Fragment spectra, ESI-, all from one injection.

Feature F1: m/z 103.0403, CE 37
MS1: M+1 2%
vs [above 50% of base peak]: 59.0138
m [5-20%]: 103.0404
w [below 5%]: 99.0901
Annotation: The ion is C4H7O3-. This scan alone may not settle the call. Estimated probability 0.98. RT 3508 s.
Peak assignments: 59.0138 = C2H3O2- loss of C2H4O | 103.0404 = precursor

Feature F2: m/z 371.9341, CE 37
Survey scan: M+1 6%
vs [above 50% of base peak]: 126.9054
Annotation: Likely inorganic or metal-containing ion. Estimated probability 0.65. RT 3502 s.

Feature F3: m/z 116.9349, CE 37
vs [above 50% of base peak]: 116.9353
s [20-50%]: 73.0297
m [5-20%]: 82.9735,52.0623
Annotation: Tentative composition C3H2Br-. RT 3501 s.

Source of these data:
Organism: Mus musculus
Acquired on: Thermo Q Exactive Plus Orbitrap
Preparation in this study: Hepatocytes extracted on dry ice with 80:20 methanol:water, dried, reconstituted in acetonitrile:methanol:water; mixed mode HILICpak VT50 2D column, Q Exactive Plus, negative ESI, full MS 65-975 m/z.
Treatment: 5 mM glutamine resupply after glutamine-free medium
Material: primary hepatocytes
Genotype: wild type
Time: 60 min after glutamine
Sample: chromatography: Other; HILICpak VT50 2D column (150 mm x 2.0 mm, 5 µm particle size, Shodex, Japan)
Dataset: GLS2KO vs WT mouse hepatocytes
Accession: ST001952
